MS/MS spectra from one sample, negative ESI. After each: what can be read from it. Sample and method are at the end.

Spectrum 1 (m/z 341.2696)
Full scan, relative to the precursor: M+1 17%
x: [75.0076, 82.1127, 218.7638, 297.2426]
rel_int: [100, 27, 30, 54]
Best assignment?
Ion formula probably C20H37O4-. Observed at 23.6 min. Collision energy 25.

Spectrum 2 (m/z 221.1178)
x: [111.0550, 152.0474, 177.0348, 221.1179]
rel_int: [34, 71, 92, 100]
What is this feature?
Ion formula probably C13H17O3-. A better scan would help confirm this. The spectrum may be mixed. Observed at 23.6 min. Collision energy 25.

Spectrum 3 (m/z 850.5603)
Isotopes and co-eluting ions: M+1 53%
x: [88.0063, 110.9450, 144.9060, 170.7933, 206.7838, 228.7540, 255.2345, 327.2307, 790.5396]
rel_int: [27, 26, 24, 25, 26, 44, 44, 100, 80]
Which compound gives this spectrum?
Tentatively the lipid PE 40:6 (C45H78NO8P, [M+CH3COO]-). Observed at 23.6 min. Collision energy 25.

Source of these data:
Source: Mus musculus
Mass spectrometer: Thermo Q Exactive Plus Orbitrap
Preparation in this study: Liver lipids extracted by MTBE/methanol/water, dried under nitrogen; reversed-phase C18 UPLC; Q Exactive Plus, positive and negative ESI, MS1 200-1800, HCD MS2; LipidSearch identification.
Run details: material: liver; method: negative mode, reversed phase C18; genotype: wild type; treatment: 24 h fasting then N-acetylcysteine; time: 3 h NAC
Study: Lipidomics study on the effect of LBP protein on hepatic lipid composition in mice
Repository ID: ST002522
